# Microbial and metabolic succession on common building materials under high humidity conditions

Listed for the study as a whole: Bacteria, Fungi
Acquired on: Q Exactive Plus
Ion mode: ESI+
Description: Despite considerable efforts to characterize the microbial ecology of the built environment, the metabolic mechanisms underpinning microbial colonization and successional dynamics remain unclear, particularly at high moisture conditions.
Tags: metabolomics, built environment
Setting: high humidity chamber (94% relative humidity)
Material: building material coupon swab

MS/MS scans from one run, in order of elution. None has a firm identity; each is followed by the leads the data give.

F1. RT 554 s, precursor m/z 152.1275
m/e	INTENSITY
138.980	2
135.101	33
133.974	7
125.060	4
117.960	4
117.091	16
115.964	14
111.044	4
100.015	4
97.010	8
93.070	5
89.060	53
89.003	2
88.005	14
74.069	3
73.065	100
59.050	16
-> Neutral losses: NH3 to 135.101, H2O + NH3 to 117.091. [M+NH4]+ of C6H14O3; best candidate, uncertain: 2-(2-Ethoxyethoxy)ethanol, CCOCCOCCO. Likely class: Organooxygen compounds. Estimated probability 0.65.
Possible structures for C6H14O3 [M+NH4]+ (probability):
2-(2-Ethoxyethoxy)ethanol, CCOCCOCCO, p=65%
other, p=35%

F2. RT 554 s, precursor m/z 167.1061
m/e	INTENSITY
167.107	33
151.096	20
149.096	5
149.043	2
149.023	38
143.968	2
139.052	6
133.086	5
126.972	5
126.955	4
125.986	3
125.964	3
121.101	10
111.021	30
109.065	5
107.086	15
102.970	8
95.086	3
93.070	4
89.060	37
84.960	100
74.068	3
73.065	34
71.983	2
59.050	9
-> Neutral losses: CH2O2 to 121.101, C2H4O2 to 107.086, C6H6 to 89.060. Ion C10H15O2+, likely [M+H]+ of C10H14O2; structure open. Much of the strong signal is not assigned to this ion.

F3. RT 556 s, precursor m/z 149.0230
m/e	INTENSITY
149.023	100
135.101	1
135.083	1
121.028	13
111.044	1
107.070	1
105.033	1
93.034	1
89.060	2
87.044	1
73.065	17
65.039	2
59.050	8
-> Neutral losses: CO to 121.028. Best ion formula, uncertain: C8H5O3+.

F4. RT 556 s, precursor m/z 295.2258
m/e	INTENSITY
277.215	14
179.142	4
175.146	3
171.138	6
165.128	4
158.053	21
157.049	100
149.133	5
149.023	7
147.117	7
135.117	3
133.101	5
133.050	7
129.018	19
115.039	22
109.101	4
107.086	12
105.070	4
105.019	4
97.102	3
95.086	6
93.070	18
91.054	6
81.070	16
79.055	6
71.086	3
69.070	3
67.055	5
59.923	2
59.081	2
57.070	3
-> Neutral losses: H2O to 277.215. Ion formula C18H31O3+; adduct and structure open. This scan alone may not settle the call. Much of the strong signal is not assigned to this ion.

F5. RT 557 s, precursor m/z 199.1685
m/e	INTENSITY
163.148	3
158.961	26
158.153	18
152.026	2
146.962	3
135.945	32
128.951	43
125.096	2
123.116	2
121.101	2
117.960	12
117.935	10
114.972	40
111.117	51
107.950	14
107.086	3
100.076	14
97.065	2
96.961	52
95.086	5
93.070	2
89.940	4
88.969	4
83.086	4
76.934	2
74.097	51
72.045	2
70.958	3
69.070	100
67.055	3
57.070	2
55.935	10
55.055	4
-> Peaks explained: 111.117 C8H15+, 95.086 C7H11+, 69.070 C5H9+, 55.055 C4H7+. Ion C12H23O2+, likely [M+H]+ of C12H22O2; structure open. Much of the strong signal is not assigned to this ion.

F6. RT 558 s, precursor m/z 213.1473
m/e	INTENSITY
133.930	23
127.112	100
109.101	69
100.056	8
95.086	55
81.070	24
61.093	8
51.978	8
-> Ion C12H21O3+, likely [M+H]+ of C12H20O3; structure open. Estimated probability 0.70.

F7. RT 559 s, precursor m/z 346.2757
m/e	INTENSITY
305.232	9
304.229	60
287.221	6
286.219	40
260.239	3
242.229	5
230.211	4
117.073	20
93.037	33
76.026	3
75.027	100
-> Neutral losses: C3H6 to 304.229. Tentative formulas, best first: C19H40NO2S+, score 0.18.

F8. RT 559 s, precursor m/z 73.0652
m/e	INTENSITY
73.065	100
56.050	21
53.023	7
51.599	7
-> Ion formula C4H9O+; adduct and structure open. This scan alone may not settle the call.

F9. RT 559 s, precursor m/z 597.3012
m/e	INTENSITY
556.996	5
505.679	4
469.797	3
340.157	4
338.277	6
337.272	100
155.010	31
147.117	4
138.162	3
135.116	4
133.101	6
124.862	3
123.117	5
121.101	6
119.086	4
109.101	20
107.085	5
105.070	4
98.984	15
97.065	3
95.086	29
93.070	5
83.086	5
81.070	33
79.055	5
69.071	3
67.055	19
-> Main product ions: 337.272 C21H37O3+, 155.010 C3H8O5P+, 95.086 C7H11+, 81.070 C6H9+. Probably LPI 18:2, C27H49O12P, as [M+H]+. Estimated probability 0.84.

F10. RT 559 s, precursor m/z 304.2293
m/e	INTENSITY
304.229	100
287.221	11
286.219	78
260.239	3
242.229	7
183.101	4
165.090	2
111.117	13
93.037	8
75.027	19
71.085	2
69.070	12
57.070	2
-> Neutral losses: H2O to 286.219. Small ions: 111.117 C8H15+, 69.070 C5H9+. Tentative formulas, best first: C16H34NO2S+, score 0.52. If right, neutral C16H33NO2S, [M+H]+.

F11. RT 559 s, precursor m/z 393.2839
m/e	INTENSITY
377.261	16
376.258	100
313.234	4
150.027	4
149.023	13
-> Neutral losses: NH3 to 376.258. Fragment formulas: 376.258 C21H34N3O3+, 149.023 C8H5O3+. Best ion formula, uncertain: C21H37N4O3+. Estimated probability 0.64.
Possible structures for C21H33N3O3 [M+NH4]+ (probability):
CC(C)(C)C(=O)Nc1cc(NC(=O)C(C)(C)C)cc(NC(=O)C(C)(C)C)c1, p=25%
other, p=75%

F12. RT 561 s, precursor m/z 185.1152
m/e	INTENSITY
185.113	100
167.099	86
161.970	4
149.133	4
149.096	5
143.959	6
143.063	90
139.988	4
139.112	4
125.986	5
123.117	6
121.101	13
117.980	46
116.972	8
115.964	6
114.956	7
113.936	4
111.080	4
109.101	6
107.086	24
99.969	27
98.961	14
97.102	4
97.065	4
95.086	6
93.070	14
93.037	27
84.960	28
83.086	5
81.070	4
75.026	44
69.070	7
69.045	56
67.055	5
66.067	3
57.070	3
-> Small ions: 123.117 C9H15+.

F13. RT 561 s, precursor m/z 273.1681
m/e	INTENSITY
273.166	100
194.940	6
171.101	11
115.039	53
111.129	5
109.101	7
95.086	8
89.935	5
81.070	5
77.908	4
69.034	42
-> Small ions: 115.039 C5H7O3+, 95.086 C7H11+, 69.034 C4H5O+. Tentative formulas, best first: C14H25O5+, score 0.70. If right, neutral C14H24O5, [M+H]+.

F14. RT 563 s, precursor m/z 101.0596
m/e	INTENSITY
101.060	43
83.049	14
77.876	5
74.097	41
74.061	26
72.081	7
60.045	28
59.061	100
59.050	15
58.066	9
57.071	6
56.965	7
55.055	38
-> Neutral losses: H2O to 83.049, C2H2O to 59.050, CH2O2 to 55.055. Assigned ions: 83.049 C5H7O+, 59.050 C3H7O+, 55.055 C4H7+. Ion formula C5H9O2+; adduct and structure open. Much of the strong signal is not assigned to this ion.

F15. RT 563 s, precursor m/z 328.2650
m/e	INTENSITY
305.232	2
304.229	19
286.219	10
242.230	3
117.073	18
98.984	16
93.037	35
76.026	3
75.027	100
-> Neutral losses: C3H6 to 286.219. Best ion formula, uncertain: C22H34NO+. Possibly formed in the source. Much of the strong signal is not assigned to this ion.

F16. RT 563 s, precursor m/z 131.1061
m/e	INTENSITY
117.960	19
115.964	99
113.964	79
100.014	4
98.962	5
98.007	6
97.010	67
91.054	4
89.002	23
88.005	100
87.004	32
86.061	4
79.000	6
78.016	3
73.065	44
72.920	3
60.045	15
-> Ion C7H15O2+, likely [M+H]+ of C7H14O2; structure open. Much of the strong signal is not assigned to this ion.
